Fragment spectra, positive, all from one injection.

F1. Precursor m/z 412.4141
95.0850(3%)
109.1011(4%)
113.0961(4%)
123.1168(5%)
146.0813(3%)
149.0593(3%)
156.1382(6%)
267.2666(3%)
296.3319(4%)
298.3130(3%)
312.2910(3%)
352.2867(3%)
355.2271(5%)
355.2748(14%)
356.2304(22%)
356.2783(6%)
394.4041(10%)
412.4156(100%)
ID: Fragments with one fitting formula: 156.1382 C9H18NO+, 146.0813 C6H12NO3+, 123.1168 C9H15+, 113.0961 C7H13O+, 109.1011 C8H13+, 95.0850 C7H11+. No formula scored well. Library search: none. RT = 1776 s

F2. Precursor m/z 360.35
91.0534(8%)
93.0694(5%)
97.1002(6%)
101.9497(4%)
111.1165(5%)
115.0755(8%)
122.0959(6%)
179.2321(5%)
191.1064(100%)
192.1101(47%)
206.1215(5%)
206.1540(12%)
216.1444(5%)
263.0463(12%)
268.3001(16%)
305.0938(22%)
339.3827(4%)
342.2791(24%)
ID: Fragments with one fitting formula: 122.0959 C8H12N+, 115.0755 C6H11O2+, 111.1165 C8H15+, 91.0534 C7H7+. No formula scored well. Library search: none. RT = 1779 s

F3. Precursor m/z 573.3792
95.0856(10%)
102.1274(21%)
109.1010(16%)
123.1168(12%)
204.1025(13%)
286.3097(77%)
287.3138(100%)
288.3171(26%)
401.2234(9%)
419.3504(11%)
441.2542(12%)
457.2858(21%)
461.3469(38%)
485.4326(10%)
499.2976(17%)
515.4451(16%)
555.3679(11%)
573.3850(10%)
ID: Fragments with one fitting formula: 123.1168 C9H15+, 109.1010 C8H13+, 102.1274 C6H16N+, 95.0856 C7H11+. No formula scored well. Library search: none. RT = 1797 s

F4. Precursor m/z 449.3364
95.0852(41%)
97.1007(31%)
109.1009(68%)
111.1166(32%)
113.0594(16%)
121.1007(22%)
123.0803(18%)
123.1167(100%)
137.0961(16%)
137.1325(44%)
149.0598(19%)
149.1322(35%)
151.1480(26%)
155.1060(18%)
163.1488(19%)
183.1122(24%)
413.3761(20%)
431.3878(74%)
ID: Fragments with one fitting formula: 163.1488 C12H19+, 151.1480 C11H19+, 149.1322 C11H17+, 137.1325 C10H17+, 137.0961 C9H13O+, 123.1167 C9H15+, 123.0803 C8H11O+, 121.1007 C9H13+, 111.1166 C8H15+, 109.1009 C8H13+, 97.1007 C7H13+, 95.0852 C7H11+. No formula scored well. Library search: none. RT = 1811 s

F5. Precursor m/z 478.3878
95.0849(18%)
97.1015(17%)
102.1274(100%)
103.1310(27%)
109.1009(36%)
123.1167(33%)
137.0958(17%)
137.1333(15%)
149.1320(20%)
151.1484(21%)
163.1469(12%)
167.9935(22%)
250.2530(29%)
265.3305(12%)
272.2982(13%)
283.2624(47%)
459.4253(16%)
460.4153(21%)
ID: Fragments with one fitting formula: 151.1484 C11H19+, 149.1320 C11H17+, 123.1167 C9H15+, 109.1009 C8H13+, 102.1274 C6H16N+, 97.1015 C7H13+, 95.0849 C7H11+. No formula scored well. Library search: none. RT = 1819 s

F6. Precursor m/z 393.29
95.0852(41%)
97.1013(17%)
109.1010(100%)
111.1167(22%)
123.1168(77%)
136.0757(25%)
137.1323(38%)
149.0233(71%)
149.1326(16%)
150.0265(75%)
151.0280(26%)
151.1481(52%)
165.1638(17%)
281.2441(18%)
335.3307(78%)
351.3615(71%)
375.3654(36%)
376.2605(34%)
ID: Fragments with one fitting formula: 165.1638 C12H21+, 151.1481 C11H19+, 149.1326 C11H17+, 137.1323 C10H17+, 136.0757 C8H10NO+, 123.1168 C9H15+, 111.1167 C8H15+, 109.1010 C8H13+, 97.1013 C7H13+, 95.0852 C7H11+. Commonly read as 136.0757 (tyrosine immonium), though other structures fit. No formula scored well. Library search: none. RT = 1823 s

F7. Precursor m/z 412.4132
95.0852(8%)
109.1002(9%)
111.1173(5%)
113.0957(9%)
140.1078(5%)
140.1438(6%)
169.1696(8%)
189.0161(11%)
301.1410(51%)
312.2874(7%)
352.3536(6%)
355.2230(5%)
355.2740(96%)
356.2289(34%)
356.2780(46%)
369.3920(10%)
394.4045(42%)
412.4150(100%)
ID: Fragments with one fitting formula: 169.1696 C10H21N2+, 140.1438 C9H18N+, 111.1173 C8H15+, 95.0852 C7H11+. No formula scored well. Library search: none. RT = 1841 s

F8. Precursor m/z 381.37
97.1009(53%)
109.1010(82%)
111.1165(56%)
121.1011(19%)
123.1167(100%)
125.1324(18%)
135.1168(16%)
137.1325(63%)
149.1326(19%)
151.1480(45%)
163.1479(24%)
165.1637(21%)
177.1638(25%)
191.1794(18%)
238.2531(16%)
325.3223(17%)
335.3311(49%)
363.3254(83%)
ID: Fragments with one fitting formula: 165.1637 C12H21+, 163.1479 C12H19+, 151.1480 C11H19+, 149.1326 C11H17+, 137.1325 C10H17+, 135.1168 C10H15+, 125.1324 C9H17+, 123.1167 C9H15+, 121.1011 C9H13+, 111.1165 C8H15+, 109.1010 C8H13+, 97.1009 C7H13+. No formula scored well. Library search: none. RT = 1854 s

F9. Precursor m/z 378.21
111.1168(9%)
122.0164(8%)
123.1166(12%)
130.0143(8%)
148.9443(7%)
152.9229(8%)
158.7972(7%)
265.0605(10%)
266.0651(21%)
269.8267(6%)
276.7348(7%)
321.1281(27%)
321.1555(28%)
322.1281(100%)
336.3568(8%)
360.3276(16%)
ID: Fragments with one fitting formula: 123.1166 C9H15+, 111.1168 C8H15+. No formula scored well. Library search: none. RT = 1857 s

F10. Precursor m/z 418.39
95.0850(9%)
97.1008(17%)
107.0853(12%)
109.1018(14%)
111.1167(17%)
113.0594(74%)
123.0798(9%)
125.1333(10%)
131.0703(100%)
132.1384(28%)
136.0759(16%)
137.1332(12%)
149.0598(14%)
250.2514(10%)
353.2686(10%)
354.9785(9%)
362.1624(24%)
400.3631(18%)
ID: Fragments with one fitting formula: 137.1332 C10H17+, 136.0759 C8H10NO+, 132.1384 C7H18NO+, 131.0703 C6H11O3+, 111.1167 C8H15+, 109.1018 C8H13+, 107.0853 C8H11+, 97.1008 C7H13+, 95.0850 C7H11+. Commonly read as 136.0759 (tyrosine immonium), though other structures fit. No formula scored well. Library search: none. RT = 1861 s

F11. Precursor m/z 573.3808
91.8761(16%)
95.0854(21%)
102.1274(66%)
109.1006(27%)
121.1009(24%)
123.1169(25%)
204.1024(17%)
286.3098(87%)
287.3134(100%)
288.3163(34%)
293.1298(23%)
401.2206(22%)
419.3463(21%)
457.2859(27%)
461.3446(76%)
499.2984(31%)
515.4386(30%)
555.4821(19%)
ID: Fragments with one fitting formula: 123.1169 C9H15+, 121.1009 C9H13+, 109.1006 C8H13+, 102.1274 C6H16N+, 95.0854 C7H11+. No formula scored well. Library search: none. RT = 1865 s

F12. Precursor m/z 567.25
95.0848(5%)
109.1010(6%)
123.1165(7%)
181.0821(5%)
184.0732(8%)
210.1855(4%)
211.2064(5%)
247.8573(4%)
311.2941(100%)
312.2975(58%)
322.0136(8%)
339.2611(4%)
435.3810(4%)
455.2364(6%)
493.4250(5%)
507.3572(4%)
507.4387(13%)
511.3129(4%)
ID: Fragments with one fitting formula: 123.1165 C9H15+, 109.1010 C8H13+, 95.0848 C7H11+. No formula scored well. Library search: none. RT = 1869 s

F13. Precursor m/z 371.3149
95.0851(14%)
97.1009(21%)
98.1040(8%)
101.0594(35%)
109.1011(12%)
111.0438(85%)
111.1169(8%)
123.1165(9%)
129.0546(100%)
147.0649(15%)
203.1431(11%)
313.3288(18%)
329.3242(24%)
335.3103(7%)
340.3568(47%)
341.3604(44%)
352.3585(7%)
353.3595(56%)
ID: Fragments with one fitting formula: 129.0546 C6H9O3+, 123.1165 C9H15+, 111.1169 C8H15+, 109.1011 C8H13+, 97.1009 C7H13+, 95.0851 C7H11+. No formula scored well. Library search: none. RT = 1872 s

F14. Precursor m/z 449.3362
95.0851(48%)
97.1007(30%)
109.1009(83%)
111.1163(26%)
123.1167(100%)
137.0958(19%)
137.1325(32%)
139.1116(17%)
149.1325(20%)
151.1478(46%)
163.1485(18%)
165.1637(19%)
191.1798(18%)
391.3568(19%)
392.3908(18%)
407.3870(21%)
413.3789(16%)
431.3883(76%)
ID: Fragments with one fitting formula: 165.1637 C12H21+, 163.1485 C12H19+, 151.1478 C11H19+, 149.1325 C11H17+, 139.1116 C9H15O+, 137.1325 C10H17+, 123.1167 C9H15+, 111.1163 C8H15+, 109.1009 C8H13+, 97.1007 C7H13+, 95.0851 C7H11+. No formula scored well. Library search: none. RT = 1876 s

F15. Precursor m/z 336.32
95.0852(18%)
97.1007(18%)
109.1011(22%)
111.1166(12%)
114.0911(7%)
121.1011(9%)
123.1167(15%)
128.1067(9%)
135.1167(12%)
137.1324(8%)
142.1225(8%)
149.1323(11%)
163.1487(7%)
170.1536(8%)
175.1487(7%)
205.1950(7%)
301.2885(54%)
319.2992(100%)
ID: Fragments with one fitting formula: 135.1167 C10H15+, 123.1167 C9H15+, 121.1011 C9H13+, 111.1166 C8H15+, 109.1011 C8H13+, 97.1007 C7H13+, 95.0852 C7H11+. No formula scored well. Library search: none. RT = 1880 s

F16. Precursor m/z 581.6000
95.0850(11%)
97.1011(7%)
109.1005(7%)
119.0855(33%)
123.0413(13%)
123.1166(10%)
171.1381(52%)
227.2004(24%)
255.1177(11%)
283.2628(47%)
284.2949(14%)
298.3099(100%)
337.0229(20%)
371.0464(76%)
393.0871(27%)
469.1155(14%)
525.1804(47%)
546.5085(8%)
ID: Fragments with one fitting formula: 171.1381 C10H19O2+, 123.1166 C9H15+, 119.0855 C9H11+, 109.1005 C8H13+, 97.1011 C7H13+, 95.0850 C7H11+. No formula scored well. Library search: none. RT = 1889 s

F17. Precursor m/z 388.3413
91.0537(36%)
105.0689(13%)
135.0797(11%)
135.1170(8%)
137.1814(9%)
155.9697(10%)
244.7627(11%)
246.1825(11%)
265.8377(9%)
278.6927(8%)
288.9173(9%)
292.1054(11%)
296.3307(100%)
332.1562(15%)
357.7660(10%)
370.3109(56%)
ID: Fragments with one fitting formula: 135.1170 C10H15+, 105.0689 C8H9+, 91.0537 C7H7+. Commonly read as 91.0537 (benzyl or tropylium), though other structures fit. No formula scored well. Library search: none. RT = 1890 s

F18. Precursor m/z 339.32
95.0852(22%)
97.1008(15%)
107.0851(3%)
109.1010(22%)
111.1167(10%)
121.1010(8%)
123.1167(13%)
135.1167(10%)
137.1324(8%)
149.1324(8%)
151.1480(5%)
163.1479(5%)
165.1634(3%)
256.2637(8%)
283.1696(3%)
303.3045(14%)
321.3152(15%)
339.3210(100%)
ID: Fragments with one fitting formula: 137.1324 C10H17+, 135.1167 C10H15+, 123.1167 C9H15+, 121.1010 C9H13+, 111.1167 C8H15+, 109.1010 C8H13+, 107.0851 C8H11+, 97.1008 C7H13+, 95.0852 C7H11+. No formula scored well. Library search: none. RT = 1899 s

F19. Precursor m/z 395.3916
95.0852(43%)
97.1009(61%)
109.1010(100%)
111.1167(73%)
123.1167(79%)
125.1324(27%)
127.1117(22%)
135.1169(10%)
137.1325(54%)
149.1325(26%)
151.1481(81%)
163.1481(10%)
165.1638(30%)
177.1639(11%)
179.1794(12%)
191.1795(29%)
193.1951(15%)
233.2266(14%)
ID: Fragments with one fitting formula: 165.1638 C12H21+, 163.1481 C12H19+, 151.1481 C11H19+, 149.1325 C11H17+, 137.1325 C10H17+, 135.1169 C10H15+, 127.1117 C8H15O+, 125.1324 C9H17+, 123.1167 C9H15+, 111.1167 C8H15+, 109.1010 C8H13+, 97.1009 C7H13+, 95.0852 C7H11+. No formula scored well. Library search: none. RT = 1911 s

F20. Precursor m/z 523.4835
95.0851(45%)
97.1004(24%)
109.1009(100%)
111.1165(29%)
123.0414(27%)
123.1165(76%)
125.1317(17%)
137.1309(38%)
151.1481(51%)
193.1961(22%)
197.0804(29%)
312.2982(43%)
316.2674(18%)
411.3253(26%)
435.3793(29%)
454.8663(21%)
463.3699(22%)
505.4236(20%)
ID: Fragments with one fitting formula: 151.1481 C11H19+, 125.1317 C9H17+, 123.1165 C9H15+, 111.1165 C8H15+, 109.1009 C8H13+, 97.1004 C7H13+, 95.0851 C7H11+. No formula scored well. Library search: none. RT = 1918 s

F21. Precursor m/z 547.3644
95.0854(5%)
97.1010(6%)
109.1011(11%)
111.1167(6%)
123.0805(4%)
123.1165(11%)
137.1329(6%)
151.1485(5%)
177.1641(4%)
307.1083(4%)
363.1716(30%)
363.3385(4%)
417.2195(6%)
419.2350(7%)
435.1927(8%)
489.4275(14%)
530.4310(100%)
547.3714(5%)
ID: Fragments with one fitting formula: 151.1485 C11H19+, 137.1329 C10H17+, 123.1165 C9H15+, 111.1167 C8H15+, 109.1011 C8H13+, 97.1010 C7H13+. No formula scored well. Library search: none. RT = 1923 s

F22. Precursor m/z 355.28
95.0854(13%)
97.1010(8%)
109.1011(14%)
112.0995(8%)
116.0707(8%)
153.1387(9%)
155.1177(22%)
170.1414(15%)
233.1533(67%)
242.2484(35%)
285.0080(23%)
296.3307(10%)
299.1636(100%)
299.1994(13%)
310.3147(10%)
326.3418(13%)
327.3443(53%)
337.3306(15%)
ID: Fragments with one fitting formula: 153.1387 C9H17N2+, 116.0707 C5H10NO2+, 109.1011 C8H13+, 97.1010 C7H13+, 95.0854 C7H11+. No formula scored well. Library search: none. RT = 1926 s

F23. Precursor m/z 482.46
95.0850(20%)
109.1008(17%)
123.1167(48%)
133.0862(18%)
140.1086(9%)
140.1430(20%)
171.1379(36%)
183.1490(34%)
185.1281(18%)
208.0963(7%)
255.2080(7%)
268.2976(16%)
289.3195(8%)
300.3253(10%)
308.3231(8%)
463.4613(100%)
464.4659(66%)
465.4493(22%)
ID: Fragments with one fitting formula: 171.1379 C10H19O2+, 140.1430 C9H18N+, 133.0862 C6H13O3+, 123.1167 C9H15+, 109.1008 C8H13+, 95.0850 C7H11+. Commonly read as 133.0862 (polyethylene glycol unit), though other structures fit. No formula scored well. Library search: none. RT = 1927 s

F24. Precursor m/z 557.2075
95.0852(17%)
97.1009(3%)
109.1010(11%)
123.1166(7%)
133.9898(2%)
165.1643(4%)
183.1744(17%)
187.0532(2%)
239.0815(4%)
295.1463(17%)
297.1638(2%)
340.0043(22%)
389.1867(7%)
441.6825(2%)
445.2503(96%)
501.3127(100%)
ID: Fragments with one fitting formula: 123.1166 C9H15+, 109.1010 C8H13+, 95.0852 C7H11+. No formula scored well. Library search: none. RT = 1946 s

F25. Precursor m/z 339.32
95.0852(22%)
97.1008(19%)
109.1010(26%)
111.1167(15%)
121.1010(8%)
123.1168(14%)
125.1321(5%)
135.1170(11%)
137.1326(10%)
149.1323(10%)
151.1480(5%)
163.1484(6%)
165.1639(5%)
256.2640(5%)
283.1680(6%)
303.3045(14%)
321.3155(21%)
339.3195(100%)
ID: Fragments with one fitting formula: 137.1326 C10H17+, 135.1170 C10H15+, 125.1321 C9H17+, 123.1168 C9H15+, 121.1010 C9H13+, 111.1167 C8H15+, 109.1010 C8H13+, 97.1008 C7H13+, 95.0852 C7H11+. No formula scored well. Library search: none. RT = 1958 s

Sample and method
Sample origin: Homo sapiens
Acquired on: LTQ Orbitrap Velos
Treatment: icMERS-CoV infection
Time: 48 h
Extract: MPLEx chloroform phase (lipids)
Method: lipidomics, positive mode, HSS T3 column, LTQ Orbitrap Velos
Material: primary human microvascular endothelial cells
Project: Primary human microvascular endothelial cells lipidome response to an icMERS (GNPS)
Keywords: omics, lipidomics, MERS-CoV
Accession: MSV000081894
